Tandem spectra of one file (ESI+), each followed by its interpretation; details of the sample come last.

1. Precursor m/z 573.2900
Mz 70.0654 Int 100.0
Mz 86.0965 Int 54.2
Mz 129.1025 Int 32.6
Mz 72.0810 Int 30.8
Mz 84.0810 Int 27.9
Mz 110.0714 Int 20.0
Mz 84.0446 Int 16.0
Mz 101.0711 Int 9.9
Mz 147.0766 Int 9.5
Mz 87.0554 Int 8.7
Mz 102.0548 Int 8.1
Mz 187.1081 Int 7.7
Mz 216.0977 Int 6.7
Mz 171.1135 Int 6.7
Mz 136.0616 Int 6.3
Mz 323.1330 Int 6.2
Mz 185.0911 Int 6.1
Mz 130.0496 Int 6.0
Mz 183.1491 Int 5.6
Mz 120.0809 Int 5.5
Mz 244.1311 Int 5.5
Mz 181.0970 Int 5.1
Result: Low-mass fragments fit 147.0766 C5H11N2O3+, 136.0616 C5H6N5+, 130.0496 C5H8NO3+, 110.0714 C5H8N3+, 102.0548 C4H8NO2+, 101.0711 C4H9N2O+, 87.0554 C3H7N2O+, 86.0965 C5H12N+, 84.0810 C5H10N+, 84.0446 C4H6NO+, 72.0810 C4H10N+, 70.0654 C4H8N+. It comes off at 41 s.

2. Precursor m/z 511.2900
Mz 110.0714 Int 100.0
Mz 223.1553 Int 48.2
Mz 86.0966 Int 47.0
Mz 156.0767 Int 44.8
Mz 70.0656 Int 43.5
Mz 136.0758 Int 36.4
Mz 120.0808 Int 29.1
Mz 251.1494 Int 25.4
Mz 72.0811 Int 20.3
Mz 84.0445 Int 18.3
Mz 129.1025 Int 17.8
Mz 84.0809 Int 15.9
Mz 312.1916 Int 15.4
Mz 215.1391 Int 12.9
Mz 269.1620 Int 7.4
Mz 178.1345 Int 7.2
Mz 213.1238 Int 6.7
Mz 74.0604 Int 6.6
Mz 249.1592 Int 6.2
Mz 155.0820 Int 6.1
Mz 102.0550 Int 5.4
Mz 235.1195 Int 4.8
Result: Low-mass fragments fit 156.0767 C6H10N3O2+, 155.0820 C7H11N2O2+, 136.0758 C8H10NO+, 110.0714 C5H8N3+, 102.0550 C4H8NO2+, 86.0966 C5H12N+, 84.0809 C5H10N+, 84.0445 C4H6NO+, 74.0604 C3H8NO+, 72.0811 C4H10N+, 70.0656 C4H8N+. It comes off at 41 s.

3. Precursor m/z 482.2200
Mz 110.0713 Int 100.0 C5H8N3+
Mz 120.0809 Int 89.6
Mz 86.0966 Int 59.7 C5H12N+
Mz 70.0655 Int 56.5 C4H8N+
Mz 156.0771 Int 55.3 C6H10N3O2+
Mz 72.0810 Int 33.9 C4H10N+
Mz 136.0758 Int 28.3 C8H10NO+
Mz 84.0810 Int 19.9 C5H10N+
Mz 482.2144 Int 18.9
Mz 129.1022 Int 16.2
Mz 112.0869 Int 14.4 C5H10N3+
Mz 102.0550 Int 14.3 C4H8NO2+
Mz 369.1380 Int 14.2 C13H22N4NaO7+ loss of C6H11NO
Mz 84.0446 Int 13.4 C4H6NO+
Mz 116.0708 Int 8.0 C5H10NO2+
Mz 177.1019 Int 7.4 C10H13N2O+
Mz 251.1509 Int 6.5 C12H19N4O2+
Mz 353.1812 Int 6.3
Mz 310.1730 Int 5.9
Mz 185.1647 Int 5.5 C10H21N2O+
Mz 187.0723 Int 5.5
Mz 130.0499 Int 5.5 C5H8NO3+
Result: Tentative composition C19H33N5NaO8+. This ion alone may not settle the call. Estimated probability 0.57. It comes off at 39 s.

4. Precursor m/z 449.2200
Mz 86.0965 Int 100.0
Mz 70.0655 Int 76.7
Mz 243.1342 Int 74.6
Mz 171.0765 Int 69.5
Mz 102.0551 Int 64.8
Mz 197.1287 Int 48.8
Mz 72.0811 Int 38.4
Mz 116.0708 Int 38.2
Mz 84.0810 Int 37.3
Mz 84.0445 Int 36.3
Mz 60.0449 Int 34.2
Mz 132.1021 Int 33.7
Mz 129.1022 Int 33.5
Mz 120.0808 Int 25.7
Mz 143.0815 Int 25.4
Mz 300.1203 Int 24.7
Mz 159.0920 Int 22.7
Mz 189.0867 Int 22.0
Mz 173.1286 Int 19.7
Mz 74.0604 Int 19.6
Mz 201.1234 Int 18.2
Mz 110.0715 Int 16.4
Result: Low-mass fragments fit 173.1286 C8H17N2O2+, 171.0765 C7H11N2O3+, 159.0920 C10H11N2+, 143.0815 C6H11N2O2+, 132.1021 C6H14NO2+, 116.0708 C5H10NO2+, 110.0715 C5H8N3+, 102.0551 C4H8NO2+, 86.0965 C5H12N+, 84.0810 C5H10N+, 84.0445 C4H6NO+, 74.0604 C3H8NO+, 72.0811 C4H10N+, 70.0655 C4H8N+, 60.0449 C2H6NO+. It comes off at 40 s.

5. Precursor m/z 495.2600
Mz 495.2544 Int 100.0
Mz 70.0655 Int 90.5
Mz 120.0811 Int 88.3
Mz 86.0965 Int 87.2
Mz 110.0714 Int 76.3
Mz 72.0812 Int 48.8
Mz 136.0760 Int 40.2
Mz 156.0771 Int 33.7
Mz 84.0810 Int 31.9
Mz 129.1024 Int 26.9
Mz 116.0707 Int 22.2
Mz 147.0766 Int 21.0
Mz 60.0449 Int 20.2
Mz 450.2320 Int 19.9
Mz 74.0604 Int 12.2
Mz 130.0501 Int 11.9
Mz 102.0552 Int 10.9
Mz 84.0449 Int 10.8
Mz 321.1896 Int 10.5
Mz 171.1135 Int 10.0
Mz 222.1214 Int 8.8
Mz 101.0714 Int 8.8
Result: Formula candidates: C27H35N4O5+, score 0.18. Low-mass fragments fit 147.0766 C5H11N2O3+, 136.0760 C8H10NO+, 130.0501 C5H8NO3+, 116.0707 C5H10NO2+, 110.0714 C5H8N3+, 102.0552 C4H8NO2+, 101.0714 C4H9N2O+, 86.0965 C5H12N+, 84.0810 C5H10N+, 84.0449 C4H6NO+, 74.0604 C3H8NO+, 72.0812 C4H10N+, 70.0655 C4H8N+, 60.0449 C2H6NO+. It comes off at 39 s.

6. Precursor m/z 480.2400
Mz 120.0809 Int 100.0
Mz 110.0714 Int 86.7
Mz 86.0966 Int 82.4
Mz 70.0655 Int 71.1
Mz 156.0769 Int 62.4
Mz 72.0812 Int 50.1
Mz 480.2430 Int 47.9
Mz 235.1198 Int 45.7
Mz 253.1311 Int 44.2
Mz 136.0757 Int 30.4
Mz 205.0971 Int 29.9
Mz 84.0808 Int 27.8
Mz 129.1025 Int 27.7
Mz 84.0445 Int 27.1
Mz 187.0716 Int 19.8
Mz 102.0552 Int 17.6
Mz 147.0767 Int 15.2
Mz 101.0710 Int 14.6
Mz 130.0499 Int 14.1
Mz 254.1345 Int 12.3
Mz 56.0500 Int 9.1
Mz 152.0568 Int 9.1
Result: Low-mass fragments fit 156.0769 C6H10N3O2+, 147.0767 C5H11N2O3+, 136.0757 C8H10NO+, 130.0499 C5H8NO3+, 110.0714 C5H8N3+, 102.0552 C4H8NO2+, 101.0710 C4H9N2O+, 86.0966 C5H12N+, 84.0808 C5H10N+, 84.0445 C4H6NO+, 72.0812 C4H10N+, 70.0655 C4H8N+, 56.0500 C3H6N+. It comes off at 39 s.

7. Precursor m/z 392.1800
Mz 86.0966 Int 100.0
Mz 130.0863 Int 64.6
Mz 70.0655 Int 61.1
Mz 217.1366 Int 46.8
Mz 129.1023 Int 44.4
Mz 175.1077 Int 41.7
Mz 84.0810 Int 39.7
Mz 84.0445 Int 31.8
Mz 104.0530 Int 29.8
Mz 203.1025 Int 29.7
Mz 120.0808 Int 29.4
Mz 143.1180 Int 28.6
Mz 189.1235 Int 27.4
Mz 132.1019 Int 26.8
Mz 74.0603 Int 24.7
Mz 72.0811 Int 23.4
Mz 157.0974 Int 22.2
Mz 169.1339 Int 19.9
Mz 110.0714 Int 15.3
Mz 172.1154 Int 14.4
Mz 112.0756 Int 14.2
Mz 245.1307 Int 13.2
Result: Low-mass fragments fit 169.1339 C9H17N2O+, 157.0974 C7H13N2O2+, 143.1180 C7H15N2O+, 132.1019 C6H14NO2+, 130.0863 C6H12NO2+, 112.0756 C6H10NO+, 110.0714 C5H8N3+, 86.0966 C5H12N+, 84.0810 C5H10N+, 84.0445 C4H6NO+, 74.0603 C3H8NO+, 72.0811 C4H10N+, 70.0655 C4H8N+. It comes off at 40 s.

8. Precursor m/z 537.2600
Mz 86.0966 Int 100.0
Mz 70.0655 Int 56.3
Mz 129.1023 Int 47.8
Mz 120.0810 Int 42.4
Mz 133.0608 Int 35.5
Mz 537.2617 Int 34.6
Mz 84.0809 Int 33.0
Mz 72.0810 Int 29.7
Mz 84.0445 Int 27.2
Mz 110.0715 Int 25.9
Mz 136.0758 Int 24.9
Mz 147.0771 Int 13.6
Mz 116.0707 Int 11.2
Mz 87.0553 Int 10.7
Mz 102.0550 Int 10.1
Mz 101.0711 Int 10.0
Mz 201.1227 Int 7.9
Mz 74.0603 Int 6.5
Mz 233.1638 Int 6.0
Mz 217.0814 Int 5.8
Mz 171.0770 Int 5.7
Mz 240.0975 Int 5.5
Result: Formula candidates: C30H37N2O7+, score 0.31. Low-mass fragments fit 147.0771 C5H11N2O3+, 136.0758 C8H10NO+, 116.0707 C5H10NO2+, 110.0715 C5H8N3+, 102.0550 C4H8NO2+, 101.0711 C4H9N2O+, 87.0553 C3H7N2O+, 86.0966 C5H12N+, 84.0809 C5H10N+, 84.0445 C4H6NO+, 74.0603 C3H8NO+, 72.0810 C4H10N+, 70.0655 C4H8N+. It comes off at 39 s.

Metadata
Organism or sample type: Mus musculus
Instrument: Q Exactive
Extract: methanol-water (1:1)
Method: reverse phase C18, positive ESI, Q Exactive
Data set: ABX 3D Mouse Plates 1-16
Keywords: 3DMouse
